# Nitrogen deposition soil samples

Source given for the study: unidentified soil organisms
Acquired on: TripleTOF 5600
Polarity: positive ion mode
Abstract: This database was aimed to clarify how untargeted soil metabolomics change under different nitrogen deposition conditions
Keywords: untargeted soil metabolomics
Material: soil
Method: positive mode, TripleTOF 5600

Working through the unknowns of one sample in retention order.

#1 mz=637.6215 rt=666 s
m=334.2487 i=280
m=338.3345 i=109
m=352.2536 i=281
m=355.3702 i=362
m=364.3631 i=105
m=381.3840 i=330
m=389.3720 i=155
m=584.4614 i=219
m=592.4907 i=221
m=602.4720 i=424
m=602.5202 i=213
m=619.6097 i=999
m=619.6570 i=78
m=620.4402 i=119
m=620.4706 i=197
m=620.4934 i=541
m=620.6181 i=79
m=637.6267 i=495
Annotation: Composition C40H81N2O3+; not identified further. A better scan would help confirm this.

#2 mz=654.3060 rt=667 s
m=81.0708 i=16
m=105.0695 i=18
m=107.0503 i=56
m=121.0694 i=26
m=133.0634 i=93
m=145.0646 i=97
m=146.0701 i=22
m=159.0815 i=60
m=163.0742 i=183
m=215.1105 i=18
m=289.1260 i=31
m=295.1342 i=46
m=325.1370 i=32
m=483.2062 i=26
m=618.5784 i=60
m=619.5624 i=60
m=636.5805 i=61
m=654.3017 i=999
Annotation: Tentative composition C39H44NO8+. A better scan would help confirm this.

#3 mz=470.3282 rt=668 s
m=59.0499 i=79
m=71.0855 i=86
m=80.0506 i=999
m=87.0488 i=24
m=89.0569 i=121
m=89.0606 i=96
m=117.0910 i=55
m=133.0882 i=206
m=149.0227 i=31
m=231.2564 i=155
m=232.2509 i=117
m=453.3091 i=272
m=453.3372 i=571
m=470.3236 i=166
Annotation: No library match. No confident formula. By mass alone: 89.0606 C4H9O2+, 80.0506 C5H6N+, 71.0855 C5H11+.

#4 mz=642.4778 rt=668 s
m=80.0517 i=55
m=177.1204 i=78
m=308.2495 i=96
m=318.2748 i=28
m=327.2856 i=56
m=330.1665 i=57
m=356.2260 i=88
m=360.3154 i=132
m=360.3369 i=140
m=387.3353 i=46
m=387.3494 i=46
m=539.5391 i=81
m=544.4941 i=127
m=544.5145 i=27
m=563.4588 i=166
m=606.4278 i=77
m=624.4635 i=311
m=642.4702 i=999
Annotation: C34H69NNaO6S+; most likely C34H69NO6S as [M+Na]+. No structure assigned. Class: Fatty Acyls. Another ion of the same compound would help confirm this.

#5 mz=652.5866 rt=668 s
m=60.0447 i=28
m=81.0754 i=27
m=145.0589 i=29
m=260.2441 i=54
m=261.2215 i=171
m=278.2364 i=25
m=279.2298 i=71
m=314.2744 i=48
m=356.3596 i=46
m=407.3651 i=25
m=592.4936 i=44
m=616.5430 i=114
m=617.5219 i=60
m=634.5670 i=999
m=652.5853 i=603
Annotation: Tentative composition C40H78NO5+. A better scan would help confirm this.

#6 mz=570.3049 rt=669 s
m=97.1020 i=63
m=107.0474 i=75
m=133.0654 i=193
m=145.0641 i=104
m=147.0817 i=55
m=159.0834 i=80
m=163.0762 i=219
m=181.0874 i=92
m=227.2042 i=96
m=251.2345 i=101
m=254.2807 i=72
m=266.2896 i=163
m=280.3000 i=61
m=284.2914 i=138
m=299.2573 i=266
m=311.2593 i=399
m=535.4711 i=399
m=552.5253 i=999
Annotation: Tentative composition C32H44NO8+. Another ion of the same compound would help confirm this.

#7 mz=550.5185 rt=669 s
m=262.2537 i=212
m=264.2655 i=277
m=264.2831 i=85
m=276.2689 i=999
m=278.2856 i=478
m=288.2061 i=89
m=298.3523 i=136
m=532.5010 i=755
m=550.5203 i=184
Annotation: C35H68NO3+; most likely C35H67NO3 as [M+H]+. No structure assigned.

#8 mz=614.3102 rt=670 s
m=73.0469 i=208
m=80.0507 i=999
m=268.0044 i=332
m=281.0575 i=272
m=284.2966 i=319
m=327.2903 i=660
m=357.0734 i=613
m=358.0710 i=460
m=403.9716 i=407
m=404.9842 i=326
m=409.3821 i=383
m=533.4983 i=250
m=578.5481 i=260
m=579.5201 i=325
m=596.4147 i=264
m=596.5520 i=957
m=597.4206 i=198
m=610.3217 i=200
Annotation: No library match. No confident formula. By mass alone: 80.0507 C5H6N+.

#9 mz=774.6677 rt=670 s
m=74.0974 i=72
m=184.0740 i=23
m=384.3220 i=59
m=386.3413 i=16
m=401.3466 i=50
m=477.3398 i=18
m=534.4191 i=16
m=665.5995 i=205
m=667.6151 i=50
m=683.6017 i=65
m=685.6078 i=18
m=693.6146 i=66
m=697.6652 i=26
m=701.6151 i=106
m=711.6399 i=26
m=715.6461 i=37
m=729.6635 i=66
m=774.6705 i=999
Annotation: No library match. No confident formula. Losses from the precursor: C3H9NO2 to 683.6017. By mass alone: 74.0974 C4H12N+.

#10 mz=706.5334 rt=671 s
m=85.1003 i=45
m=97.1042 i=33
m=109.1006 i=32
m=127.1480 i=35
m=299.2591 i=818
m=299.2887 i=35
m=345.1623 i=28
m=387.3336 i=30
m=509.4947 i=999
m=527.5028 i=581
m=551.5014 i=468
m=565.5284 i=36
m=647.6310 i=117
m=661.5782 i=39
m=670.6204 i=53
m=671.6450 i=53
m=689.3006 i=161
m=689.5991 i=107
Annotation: Tentative composition C38H77NO8P+. Class: Glycerophospholipids.

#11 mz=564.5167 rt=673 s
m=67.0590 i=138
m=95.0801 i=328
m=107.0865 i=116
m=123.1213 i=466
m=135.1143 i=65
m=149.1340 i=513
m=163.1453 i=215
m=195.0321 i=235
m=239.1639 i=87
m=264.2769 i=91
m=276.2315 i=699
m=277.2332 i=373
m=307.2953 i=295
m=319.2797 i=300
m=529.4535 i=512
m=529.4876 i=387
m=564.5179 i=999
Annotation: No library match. No confident formula. By mass alone: 149.1340 C11H17+, 107.0865 C8H11+.

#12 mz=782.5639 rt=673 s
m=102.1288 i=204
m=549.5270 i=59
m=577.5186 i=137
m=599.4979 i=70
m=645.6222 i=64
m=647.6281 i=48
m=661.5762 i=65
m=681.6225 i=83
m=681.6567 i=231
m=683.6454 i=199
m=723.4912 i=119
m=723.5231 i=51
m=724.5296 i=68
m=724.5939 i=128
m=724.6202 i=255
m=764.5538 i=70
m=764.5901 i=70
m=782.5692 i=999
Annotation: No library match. No confident formula. Losses from the precursor: H2O to 764.5538, C3H9N to 723.4912. By mass alone: 102.1288 C6H16N+.

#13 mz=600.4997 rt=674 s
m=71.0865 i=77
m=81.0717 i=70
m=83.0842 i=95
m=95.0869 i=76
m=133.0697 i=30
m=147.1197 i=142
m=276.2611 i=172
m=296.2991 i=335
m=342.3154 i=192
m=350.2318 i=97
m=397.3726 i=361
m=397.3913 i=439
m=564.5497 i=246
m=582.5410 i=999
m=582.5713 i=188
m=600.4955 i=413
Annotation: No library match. No confident formula. By mass alone: 95.0869 C7H11+, 83.0842 C6H11+, 71.0865 C5H11+.

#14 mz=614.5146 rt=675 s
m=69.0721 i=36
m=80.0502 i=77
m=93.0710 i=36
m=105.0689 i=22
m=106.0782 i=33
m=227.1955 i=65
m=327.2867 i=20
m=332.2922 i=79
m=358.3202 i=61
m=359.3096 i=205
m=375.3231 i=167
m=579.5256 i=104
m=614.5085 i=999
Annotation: Tentative composition C37H69NNaO4+. Another ion of the same compound would help confirm this.

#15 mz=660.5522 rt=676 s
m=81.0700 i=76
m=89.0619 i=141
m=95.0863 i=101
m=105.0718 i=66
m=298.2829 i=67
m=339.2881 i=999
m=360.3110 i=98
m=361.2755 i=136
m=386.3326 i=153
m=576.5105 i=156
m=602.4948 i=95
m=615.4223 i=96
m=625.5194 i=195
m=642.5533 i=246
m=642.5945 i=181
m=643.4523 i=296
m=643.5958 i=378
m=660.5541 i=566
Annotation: C41H74NO5+; most likely C41H70O5 as [M+NH4]+. No structure assigned. Class: Glycerolipids.

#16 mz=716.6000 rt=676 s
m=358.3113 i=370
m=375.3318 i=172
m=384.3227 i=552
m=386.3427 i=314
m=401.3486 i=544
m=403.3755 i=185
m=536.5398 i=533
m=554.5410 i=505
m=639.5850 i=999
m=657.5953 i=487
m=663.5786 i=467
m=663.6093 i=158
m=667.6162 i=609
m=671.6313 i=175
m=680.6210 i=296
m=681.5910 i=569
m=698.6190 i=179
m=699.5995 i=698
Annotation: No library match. Tentative formulas, best first: C41H82NO8+, score 0.29. Losses from the precursor: HCl to 680.6210, C6H12O6 to 536.5398.

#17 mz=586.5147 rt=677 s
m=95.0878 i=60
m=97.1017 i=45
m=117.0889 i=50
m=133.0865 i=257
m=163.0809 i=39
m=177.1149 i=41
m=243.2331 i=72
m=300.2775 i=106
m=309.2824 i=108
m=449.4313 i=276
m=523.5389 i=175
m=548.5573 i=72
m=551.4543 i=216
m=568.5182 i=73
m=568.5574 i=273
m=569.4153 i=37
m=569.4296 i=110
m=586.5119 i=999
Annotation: Composition C36H69NNaO3+; not identified further. Another ion of the same compound would help confirm this.

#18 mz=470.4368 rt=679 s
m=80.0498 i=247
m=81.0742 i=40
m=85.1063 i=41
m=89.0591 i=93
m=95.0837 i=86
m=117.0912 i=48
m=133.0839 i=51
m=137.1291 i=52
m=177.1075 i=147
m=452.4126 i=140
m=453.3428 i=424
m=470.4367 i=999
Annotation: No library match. No confident formula. By mass alone: 89.0591 C4H9O2+, 80.0498 C5H6N+. Often a marker: 89.0591 (polyethylene glycol unit); isomers are possible.

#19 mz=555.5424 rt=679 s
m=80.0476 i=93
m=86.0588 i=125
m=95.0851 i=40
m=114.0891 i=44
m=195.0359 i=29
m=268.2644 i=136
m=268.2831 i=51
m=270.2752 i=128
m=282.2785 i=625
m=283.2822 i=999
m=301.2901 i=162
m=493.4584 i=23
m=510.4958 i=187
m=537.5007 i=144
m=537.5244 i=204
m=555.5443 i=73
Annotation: Tentative composition C34H71N2O3+. Another ion of the same compound would help confirm this.

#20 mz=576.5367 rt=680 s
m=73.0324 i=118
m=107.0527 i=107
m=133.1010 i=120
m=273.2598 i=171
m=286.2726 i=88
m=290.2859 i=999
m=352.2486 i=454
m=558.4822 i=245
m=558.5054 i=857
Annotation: Probably Cer 37:3;O2, C37H69NO3, as [M+H]+.

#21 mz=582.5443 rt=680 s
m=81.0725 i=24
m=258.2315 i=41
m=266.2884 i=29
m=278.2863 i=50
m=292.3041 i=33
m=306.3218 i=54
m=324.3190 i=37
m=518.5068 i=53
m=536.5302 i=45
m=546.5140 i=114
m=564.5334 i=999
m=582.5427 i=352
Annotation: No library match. Tentative formulas, best first: C36H72NO4+, score 0.95. If right, neutral C36H71NO4, [M+H]+. Losses from the precursor: H2O to 564.5334.

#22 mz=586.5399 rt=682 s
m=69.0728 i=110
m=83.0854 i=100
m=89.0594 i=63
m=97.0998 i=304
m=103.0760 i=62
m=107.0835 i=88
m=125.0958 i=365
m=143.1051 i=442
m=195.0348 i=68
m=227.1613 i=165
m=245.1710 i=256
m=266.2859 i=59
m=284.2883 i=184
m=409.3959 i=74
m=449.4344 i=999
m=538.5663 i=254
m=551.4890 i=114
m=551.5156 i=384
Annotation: Tentative composition C35H72NO5+. A better scan would help confirm this. Much of the strong signal is not assigned to this ion.

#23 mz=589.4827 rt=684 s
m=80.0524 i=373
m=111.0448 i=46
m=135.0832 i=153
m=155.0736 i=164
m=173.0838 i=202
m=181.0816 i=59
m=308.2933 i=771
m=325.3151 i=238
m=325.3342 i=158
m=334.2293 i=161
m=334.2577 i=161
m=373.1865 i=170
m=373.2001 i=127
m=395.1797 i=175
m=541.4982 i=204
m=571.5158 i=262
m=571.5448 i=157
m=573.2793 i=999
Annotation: Tentative composition C35H66NaO5+. Another ion of the same compound would help confirm this.

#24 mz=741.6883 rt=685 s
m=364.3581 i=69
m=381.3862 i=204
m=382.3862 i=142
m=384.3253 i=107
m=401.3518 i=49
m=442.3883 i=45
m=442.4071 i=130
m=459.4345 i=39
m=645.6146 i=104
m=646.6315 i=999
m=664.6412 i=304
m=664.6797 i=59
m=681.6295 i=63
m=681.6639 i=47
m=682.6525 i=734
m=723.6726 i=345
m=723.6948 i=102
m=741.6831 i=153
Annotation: Tentative composition C48H89N2O3+.

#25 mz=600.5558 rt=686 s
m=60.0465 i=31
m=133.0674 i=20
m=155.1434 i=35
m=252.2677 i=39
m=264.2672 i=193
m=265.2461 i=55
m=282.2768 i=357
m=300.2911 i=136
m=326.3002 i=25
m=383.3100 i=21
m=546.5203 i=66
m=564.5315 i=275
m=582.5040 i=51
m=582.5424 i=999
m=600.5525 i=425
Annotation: C36H74NO5+; most likely C36H73NO5 as [M+H]+. No structure assigned. Class: Sphingolipids.
